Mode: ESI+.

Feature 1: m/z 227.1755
55.0547  5 C4H7+
69.0565  3
81.0700  4 C6H9+
83.0857  8 C6H11+
86.0965  4 C5H12N+
90.9767  70
97.0651  3
100.1122  100 C6H14N+
100.9671  3
101.1156  4
105.0702  4
109.0649  3
109.1014  6 C8H13+
121.1013  4 C9H13+
123.0806  6 C8H11O+
124.0762  4 C7H10NO+
128.9511  4
151.0758  4
158.9644  7
162.8763  3
163.1120  5 C11H15O+ (CH8N2O lost)
163.9407  9
165.9819  3
181.9512  4
209.1192  3
209.1560  4
209.1652  23 C12H21N2O+ (H2O lost)
210.1688  4
227.1755  46 precursor
Result: Ion C12H23N2O2+, likely [M+H]+ of C12H22N2O2; structure open. This scan alone may not settle the call. (p = 0.76). Retention time: 172 s.

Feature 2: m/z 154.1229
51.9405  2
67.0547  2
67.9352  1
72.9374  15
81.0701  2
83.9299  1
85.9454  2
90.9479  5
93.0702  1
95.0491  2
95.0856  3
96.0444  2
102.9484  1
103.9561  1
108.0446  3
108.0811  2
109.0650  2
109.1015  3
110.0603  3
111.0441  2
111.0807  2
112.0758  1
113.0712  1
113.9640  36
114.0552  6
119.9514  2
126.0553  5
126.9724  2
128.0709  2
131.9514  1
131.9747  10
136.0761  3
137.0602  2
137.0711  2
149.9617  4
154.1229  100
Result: Best ion formula, uncertain: C9H16NO+. This scan alone may not settle the call. Retention time: 174 s.

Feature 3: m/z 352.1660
57.0704  17 C4H9+
69.0339  4
85.0650  12 C5H9O+
103.0759  4
120.0812  13 C8H10N+
130.0655  20 C9H8N+
132.0812  16 C9H10N+
137.0462  100
138.0494  3
144.0812  19 C10H10N+
146.0601  5 C9H8NO+
159.0918  54 C10H11N2+
160.0954  5
170.0606  9 C11H8NO+
181.0243  4
217.1072  43
277.0193  6
335.1391  24 C20H19N2O3+ (NH3 lost)
336.1426  8
Result: The ion is C20H22N3O3+. Likely class: Carboxylic acids and derivatives. (p = 0.98). Retention time: 176 s.

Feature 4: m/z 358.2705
86.0966  100 C5H12N+
87.0998  5
132.1023  3
199.1811  51 C11H23N2O+
200.1845  6
206.1179  9
218.1178  5
227.1755  23 C12H23N2O2+
228.1793  3
235.1444  14
245.1862  9 C12H25N2O3+
Result: Ion C18H36N3O4+, likely [M+H]+ of C18H35N3O4; structure open. (p = 0.97). Retention time: 177 s.
Chance of each structure for C18H35N3O4 [M+H]+: Leu-leu-leu, CC(C)CC(N)C(=O)NC(CC(C)C)C(=O)NC(CC(C)C)C(=O)O (15%); Ile-Ile-Ile, CCC(C)C(N)C(=O)NC(C(=O)NC(C(=O)O)C(C)CC)C(C)CC (4%); other (81%)

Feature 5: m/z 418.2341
72.0812  8 C4H10N+
73.0287  6 C3H5O2+
85.0286  3
86.0967  10 C5H12N+
91.8895  4
101.0598  4 C5H9O2+
107.0493  6 C7H7O+
108.0528  4
111.0442  7 C6H7O2+
121.0287  5 C7H5O2+
122.0604  7 C7H8NO+
124.0761  7 C7H10NO+
129.0550  6 C6H9O3+
147.0658  4
159.0921  3
165.0548  21 C9H9O3+
166.0585  16
180.1022  100 C10H14NO2+
181.1057  9
185.1653  7 C10H21N2O+
188.0709  7 C11H10NO2+
201.1134  10 C10H17O4+
207.0658  15 C11H11O4+
208.0689  12
213.1591  3
251.0918  8 C13H15O5+
252.0950  15
299.1395  4
301.1550  42 C17H21N2O3+
302.1582  7
303.1709  15 C17H23N2O3+
304.1736  5
357.1340  7
358.1366  29
359.1395  5
Result: Best ion formula, uncertain: C22H32N3O5+. (p = 0.55). Retention time: 178 s.

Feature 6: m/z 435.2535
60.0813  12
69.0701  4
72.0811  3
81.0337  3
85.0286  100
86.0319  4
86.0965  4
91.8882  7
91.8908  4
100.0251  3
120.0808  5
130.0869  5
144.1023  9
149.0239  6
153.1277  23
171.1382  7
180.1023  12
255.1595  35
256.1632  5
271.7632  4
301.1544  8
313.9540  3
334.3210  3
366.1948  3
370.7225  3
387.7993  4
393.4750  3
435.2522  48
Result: Small ions: 171.1382 C10H19O2+, 153.1277 C10H17O+, 144.1023 C7H14NO2+, 120.0808 C8H10N+, 85.0286 C4H5O2+, 60.0813 C3H10N+. Often a marker: 85.0286 (the acylcarnitine marker); isomers are possible. Retention time: 180 s.

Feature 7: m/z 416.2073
73.0287  15 C3H5O2+
107.0493  17 C7H7O+
121.0287  13 C7H5O2+
165.0549  100 C9H9O3+
166.0582  9
207.0656  48 C11H11O4+
208.0690  6
211.0757  7 C14H11O2+
239.0704  5 C15H11O3+
251.0916  50 C13H15O5+
252.0949  7
271.0965  6 C16H15O4+
357.1336  93 C20H21O6+ (C3H9N lost)
358.1368  21
416.2071  21 precursor
Result: Best ion formula, uncertain: C23H30NO6+. (p = 0.55). Retention time: 180 s.

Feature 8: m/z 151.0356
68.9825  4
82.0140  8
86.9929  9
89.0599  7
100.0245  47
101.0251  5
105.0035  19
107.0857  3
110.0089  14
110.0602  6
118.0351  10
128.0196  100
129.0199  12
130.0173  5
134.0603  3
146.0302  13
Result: Likely magnesium adduct ion: MgC5H7N2O2+. (p = 0.79). Retention time: 185 s.

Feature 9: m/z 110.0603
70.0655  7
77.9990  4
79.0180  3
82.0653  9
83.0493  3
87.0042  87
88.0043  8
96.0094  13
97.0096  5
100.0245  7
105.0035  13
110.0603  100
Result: Best ion formula, uncertain: C6H8NO+. Possibly formed in the source. Some main peaks are unassigned, so the spectrum may be mixed. Retention time: 187 s.

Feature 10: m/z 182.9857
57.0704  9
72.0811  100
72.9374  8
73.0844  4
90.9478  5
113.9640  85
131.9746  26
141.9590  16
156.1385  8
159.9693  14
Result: Likely iron adduct ion: FeC5H7N2O2+. (p = 0.82). Retention time: 190 s.

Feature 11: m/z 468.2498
70.0655  15 C4H8N+
99.0806  8 C6H11O+
110.0716  3
120.0810  16 C8H10N+
156.0771  5 C6H10N3O2+
177.1027  4 C10H13N2O+
229.1552  3
285.1601  14 C17H21N2O2+
343.1656  16 C19H23N2O4+
344.1734  100 C19H24N2O4+•
345.1767  25
468.2495  16 precursor
Result: Best ion formula, uncertain: C26H34N3O5+. This scan alone may not settle the call. (p = 0.76). Retention time: 192 s.

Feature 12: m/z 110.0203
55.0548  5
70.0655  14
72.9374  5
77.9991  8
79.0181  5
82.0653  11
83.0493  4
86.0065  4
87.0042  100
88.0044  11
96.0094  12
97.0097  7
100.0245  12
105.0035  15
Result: Likely magnesium adduct ion: MgC2H4N3O+. (p = 0.91). Retention time: 192 s.

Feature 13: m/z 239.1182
57.0704  2 C4H9+
66.8936  2
68.9214  2
73.0287  7
80.0496  2 C5H6N+
84.9598  2
89.0598  15
94.0652  5 C6H8N+
105.0699  2 C8H9+
109.0649  2 C7H9O+
117.9145  2
118.0653  4 C8H8N+
133.0861  8
143.1408  2
146.0604  21 C9H8NO+ (C6H7N lost)
147.0683  24 C9H9NO+•
148.0716  3
160.0758  6 C10H10NO+ (C5H5N lost)
163.0755  4
168.0334  2
168.8698  2
181.1874  2
195.1235  4
196.9839  2
197.8732  2
198.0919  8 C13H12NO+ (C2H3N lost)
203.1077  2
206.1231  2
211.1231  6 C14H15N2+ (CO lost)
222.0915  2 C15H12NO+ (NH3 lost)
224.0947  5 C14H12N2O+•
239.1180  100 precursor
Result: The ion is C15H15N2O+. This scan alone may not settle the call. (p = 0.98). Retention time: 192 s.

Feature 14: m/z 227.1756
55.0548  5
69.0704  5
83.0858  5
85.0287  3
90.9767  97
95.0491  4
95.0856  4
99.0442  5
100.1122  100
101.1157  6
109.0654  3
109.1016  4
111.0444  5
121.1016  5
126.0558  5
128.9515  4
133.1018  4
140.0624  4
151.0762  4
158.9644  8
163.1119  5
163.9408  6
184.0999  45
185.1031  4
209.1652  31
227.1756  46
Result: Best ion formula, uncertain: C12H23N2O2+. This scan alone may not settle the call. Retention time: 193 s.

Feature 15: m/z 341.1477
58.9988  3
63.0781  3
69.0338  4
80.9480  8
81.8884  4
90.9767  11
144.0423  5 C7H7NNaO+
155.9390  4
170.8210  4
174.9373  4
202.0844  100 C10H13NNaO2+
203.0878  7
225.8184  4
239.0468  4
323.1368  28 C17H20N2NaO3+ (H2O lost)
324.0913  9
324.1404  6
325.1518  13
Result: Ion C17H22N2NaO4+, likely [M+Na]+ of C17H22N2O4; structure open. This ion alone may not settle the call. (p = 0.89). Retention time: 193 s.

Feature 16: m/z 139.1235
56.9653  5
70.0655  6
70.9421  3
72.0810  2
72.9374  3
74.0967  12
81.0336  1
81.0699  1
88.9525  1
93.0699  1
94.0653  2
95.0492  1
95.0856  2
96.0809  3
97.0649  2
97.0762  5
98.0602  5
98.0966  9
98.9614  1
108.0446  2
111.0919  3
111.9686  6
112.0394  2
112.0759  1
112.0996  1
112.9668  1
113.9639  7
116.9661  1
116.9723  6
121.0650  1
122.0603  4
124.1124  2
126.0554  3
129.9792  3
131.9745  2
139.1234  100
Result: Best ion formula, uncertain: C8H15N2+. This scan alone may not settle the call. Retention time: 194 s.

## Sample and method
Organism: Homo sapiens
Acquired on: Q Exactive
Preparation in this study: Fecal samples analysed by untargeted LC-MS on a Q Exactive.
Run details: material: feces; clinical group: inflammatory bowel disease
Study: IBD Stool Samples Metabolomics
Keywords: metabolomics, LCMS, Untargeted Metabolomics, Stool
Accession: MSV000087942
